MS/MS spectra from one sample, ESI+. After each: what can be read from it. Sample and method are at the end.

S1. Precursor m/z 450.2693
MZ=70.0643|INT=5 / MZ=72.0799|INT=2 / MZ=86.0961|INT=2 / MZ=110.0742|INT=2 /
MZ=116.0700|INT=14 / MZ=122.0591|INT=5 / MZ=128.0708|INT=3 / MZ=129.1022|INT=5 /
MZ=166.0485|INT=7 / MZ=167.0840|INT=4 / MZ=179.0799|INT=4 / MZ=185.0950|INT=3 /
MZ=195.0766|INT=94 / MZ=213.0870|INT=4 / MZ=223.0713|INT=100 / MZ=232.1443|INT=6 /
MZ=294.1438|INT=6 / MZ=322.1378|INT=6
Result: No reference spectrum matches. Formula: undetermined. Fragments with one fitting formula: 129.1022 C6H13N2O+, 116.0700 C5H10NO2+, 70.0643 C4H8N+. Elutes at 3.1 min.

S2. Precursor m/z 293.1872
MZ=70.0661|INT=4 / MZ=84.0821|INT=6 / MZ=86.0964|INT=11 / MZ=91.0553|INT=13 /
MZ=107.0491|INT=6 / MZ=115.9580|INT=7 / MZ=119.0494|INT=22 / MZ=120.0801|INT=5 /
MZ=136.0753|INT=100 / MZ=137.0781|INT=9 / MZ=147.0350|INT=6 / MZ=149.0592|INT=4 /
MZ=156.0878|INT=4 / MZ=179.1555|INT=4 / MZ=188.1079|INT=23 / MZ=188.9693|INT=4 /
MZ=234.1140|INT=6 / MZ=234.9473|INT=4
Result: Likely formula C16H25N2O3 ([M]+, ion C16H25N2O3+). This scan alone may not settle the call. Estimated probability 0.78. Elutes at 3.2 min.
Assigned peaks: 86.0964 C5H12N+ | 107.0491 C7H7O+ | 119.0494 C8H7O+ | 120.0801 C8H10N+ | 136.0753 C8H10NO+ | 149.0592 C9H9O2+
Chance of each structure for C16H25N2O3 [M]+: C[N+](C)(C)CCCC(=O)NC(Cc1ccccc1)C(=O)O (in silico) (16%) | not listed (84%)

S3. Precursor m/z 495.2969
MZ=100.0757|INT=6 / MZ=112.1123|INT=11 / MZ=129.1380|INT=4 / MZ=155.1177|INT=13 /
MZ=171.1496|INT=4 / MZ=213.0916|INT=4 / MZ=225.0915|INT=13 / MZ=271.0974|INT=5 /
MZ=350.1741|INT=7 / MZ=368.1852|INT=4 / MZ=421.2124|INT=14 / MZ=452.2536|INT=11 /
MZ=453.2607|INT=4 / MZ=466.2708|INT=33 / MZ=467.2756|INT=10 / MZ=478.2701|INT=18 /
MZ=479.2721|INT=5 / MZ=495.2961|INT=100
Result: Likely formula C28H38N4O4 ([M+H]+, ion C28H39N4O4+). Estimated probability 0.76. Elutes at 3.4 min.
Assigned peaks: 100.0757 C5H10NO+ | 112.1123 C7H14N+ | 129.1380 C7H17N2+ | 155.1177 C8H15N2O+ | 171.1496 C9H19N2O+ | 213.0916 C14H13O2+ | 225.0915 C15H13O2+ | 271.0974 C17H11N4+ | 350.1741 C22H24NO3+ | 368.1852 C22H26NO4+ | 421.2124 C25H29N2O4+ | 452.2536 C26H34N3O4+ | 453.2607 C26H35N3O4+• | 466.2708 C27H36N3O4+ | 478.2701 C28H36N3O4+ | 495.2961 precursor
Chance of each structure for C28H38N4O4 [M+H]+: O=C1CC2NCCCNCCCCN(CCCN1)C(=O)CCc1ccc(O)c(c1)Oc1ccc2cc1 (in silico) (17%) | not listed (83%)

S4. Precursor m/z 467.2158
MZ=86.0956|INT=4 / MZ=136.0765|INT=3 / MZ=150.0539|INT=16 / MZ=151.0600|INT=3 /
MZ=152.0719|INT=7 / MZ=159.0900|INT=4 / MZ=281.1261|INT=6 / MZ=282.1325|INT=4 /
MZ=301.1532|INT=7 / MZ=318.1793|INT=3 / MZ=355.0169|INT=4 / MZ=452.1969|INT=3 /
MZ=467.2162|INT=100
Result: Best ion formula, uncertain: C26H31N2O6+. This scan alone may not settle the call. Estimated probability 0.59. Elutes at 4.1 min.
Assigned peaks: 86.0956 C5H12N+ | 150.0539 C8H8NO2+ | 281.1261 C14H19NO5+• | 282.1325 C14H20NO5+ | 301.1532 C17H21N2O3+ | 467.2162 precursor

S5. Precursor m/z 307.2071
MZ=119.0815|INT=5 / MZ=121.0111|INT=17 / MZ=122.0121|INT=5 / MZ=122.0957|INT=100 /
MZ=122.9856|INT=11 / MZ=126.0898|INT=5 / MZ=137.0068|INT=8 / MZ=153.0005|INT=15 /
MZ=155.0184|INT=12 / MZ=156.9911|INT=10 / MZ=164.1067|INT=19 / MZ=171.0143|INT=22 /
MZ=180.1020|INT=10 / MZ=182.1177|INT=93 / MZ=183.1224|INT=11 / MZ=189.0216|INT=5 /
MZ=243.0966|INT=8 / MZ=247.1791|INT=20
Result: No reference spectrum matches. Formula: undetermined. Elutes at 4.8 min.

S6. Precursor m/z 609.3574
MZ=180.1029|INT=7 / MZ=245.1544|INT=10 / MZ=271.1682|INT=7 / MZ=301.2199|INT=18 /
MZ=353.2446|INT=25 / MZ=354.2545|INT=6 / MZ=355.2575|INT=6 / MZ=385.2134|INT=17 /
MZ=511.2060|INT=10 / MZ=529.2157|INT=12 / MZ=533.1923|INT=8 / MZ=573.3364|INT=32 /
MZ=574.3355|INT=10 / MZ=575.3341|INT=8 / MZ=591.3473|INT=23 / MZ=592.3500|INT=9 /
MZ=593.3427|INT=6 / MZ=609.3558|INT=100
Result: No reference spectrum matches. Formula: undetermined. Neutral losses: H2O to 591.3473, 2 H2O to 573.3364. Elutes at 5.6 min.

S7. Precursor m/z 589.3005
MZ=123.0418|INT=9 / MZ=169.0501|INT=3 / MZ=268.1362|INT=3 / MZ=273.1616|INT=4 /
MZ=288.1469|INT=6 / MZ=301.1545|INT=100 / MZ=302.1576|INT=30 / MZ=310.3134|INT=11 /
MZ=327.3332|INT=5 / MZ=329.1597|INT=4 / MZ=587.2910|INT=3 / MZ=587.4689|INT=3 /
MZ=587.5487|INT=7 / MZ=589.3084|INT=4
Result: Likely formula C33H40N4O6 ([M+H]+, ion C33H41N4O6+). Estimated probability 0.80. Elutes at 9.3 min.
Assigned peaks: 301.1545 C17H21N2O3+
Chance of each structure for C33H40N4O6 [M+H]+: CCC1=C(C)C(=Cc2[nH]c(Cc3[nH]c(C=C4NC(=O)C(C)=C4CC)c(C)c3CCC(=O)O)c(CCC(=O)O)c2C)NC1=O (30%) | CCC1=C(C)C(=O)N=C1Cc1[nH]c(Cc2[nH]c(CC3=NC(=O)C(C)=C3CC)c(C)c2CCC(=O)O)c(CCC(=O)O)c1C (10%) | CCC1=C(C)C(=Cc2[nH]c(Cc3[nH]c(C=C4NC(=O)C(CC)=C4C)c(C)c3CCC(=O)O)c(CCC(=O)O)c2C)NC1=O (4%) | CCC1=C(C)C(=O)NC1=Cc1[nH]c(Cc2[nH]c(C=C3NC(=O)C(C)=C3CC)c(CCC(=O)O)c2C)c(C)c1CCC(=O)O (3%) | not listed (53%)

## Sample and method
Organism or sample type: Acinonyx jubatus
Instrument: maXis
Preparation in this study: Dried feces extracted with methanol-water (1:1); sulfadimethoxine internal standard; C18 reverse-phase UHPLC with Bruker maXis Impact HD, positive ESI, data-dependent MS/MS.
Method: C18 positive ESI maXis
Treatment: diet change to new meat diet
Health: healthy
Material: feces
Time: Pre-transition
Study: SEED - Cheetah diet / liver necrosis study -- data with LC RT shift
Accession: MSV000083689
